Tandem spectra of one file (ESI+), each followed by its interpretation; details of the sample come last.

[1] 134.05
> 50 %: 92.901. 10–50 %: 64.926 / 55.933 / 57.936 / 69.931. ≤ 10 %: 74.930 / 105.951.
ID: Reads as inorganic or metal-containing ion. (p = 0.80). RT 6.3 min.

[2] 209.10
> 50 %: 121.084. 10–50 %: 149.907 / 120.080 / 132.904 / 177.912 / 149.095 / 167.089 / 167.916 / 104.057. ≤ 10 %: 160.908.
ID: Reads as inorganic or metal-containing ion. A better scan would help confirm this. (p = 0.78). RT 6.4 min.

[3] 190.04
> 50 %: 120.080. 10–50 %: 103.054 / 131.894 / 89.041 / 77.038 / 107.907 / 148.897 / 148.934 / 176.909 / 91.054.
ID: Reads as inorganic or metal-containing ion. A better scan would help confirm this. (p = 0.78). RT 6.4 min.

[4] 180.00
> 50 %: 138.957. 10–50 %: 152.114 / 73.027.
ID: Reads as inorganic or metal-containing ion. A better scan would help confirm this. (p = 0.78). RT 6.4 min.

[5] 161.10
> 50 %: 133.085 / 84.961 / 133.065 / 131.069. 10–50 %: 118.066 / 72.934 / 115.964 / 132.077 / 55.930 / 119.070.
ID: Reads as inorganic or metal-containing ion. A better scan would help confirm this. (p = 0.78). RT 6.4 min.

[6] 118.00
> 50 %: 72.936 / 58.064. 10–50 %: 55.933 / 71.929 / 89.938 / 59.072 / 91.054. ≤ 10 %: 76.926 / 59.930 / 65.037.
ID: Reads as inorganic or metal-containing ion. (p = 0.80). RT 6.4 min.

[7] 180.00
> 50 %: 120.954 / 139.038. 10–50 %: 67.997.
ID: Reads as inorganic or metal-containing ion. A better scan would help confirm this. (p = 0.78). RT 6.5 min.

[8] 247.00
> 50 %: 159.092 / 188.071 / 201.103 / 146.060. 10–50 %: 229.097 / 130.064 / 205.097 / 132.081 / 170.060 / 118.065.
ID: Reads as inorganic or metal-containing ion. A better scan would help confirm this. (p = 0.78). RT 6.6 min.

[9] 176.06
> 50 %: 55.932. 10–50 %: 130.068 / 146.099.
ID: Reads as inorganic or metal-containing ion. A better scan would help confirm this. (p = 0.78). RT 6.7 min.

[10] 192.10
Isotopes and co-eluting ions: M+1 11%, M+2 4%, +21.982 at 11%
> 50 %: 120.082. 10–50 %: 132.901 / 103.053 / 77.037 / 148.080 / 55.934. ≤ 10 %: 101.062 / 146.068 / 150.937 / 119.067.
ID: Reads as inorganic or metal-containing ion. A better scan would help confirm this. (p = 0.78). RT 6.7 min.

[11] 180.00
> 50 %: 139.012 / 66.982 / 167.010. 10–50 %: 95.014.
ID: Reads as inorganic or metal-containing ion. A better scan would help confirm this. (p = 0.78). RT 6.7 min.

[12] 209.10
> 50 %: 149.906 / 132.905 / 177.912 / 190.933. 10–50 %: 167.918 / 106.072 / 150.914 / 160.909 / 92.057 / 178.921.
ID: Reads as inorganic or metal-containing ion. (p = 0.80) The spectrum may be mixed. RT 6.8 min.

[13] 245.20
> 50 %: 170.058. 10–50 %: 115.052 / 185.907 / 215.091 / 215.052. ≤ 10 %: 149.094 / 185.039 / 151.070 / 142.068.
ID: Reads as inorganic or metal-containing ion. A better scan would help confirm this. (p = 0.78). RT 6.8 min.

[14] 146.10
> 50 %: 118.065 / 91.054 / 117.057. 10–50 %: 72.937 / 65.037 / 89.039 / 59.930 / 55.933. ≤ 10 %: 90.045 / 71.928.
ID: Reads as inorganic or metal-containing ion. A better scan would help confirm this. (p = 0.78). RT 6.8 min.

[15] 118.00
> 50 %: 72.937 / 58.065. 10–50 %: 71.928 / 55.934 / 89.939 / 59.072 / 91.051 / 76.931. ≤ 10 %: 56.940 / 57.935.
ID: Reads as inorganic or metal-containing ion. (p = 0.80). RT 6.8 min.

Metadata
Organism: Mus musculus
MS platform: ABI Sciex 5600 TripleTOF
Study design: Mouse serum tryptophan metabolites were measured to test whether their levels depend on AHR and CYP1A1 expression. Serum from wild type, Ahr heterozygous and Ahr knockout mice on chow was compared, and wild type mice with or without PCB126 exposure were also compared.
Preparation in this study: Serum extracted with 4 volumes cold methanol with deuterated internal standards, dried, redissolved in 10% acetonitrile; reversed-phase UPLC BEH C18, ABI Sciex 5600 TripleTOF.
Sample: material: serum; treatment: PCB126; genotype: wild type; chromatography: Reversed phase; ACQUITY UPLC BEH C18 (100 x 2.1mm,1.7um)
Study: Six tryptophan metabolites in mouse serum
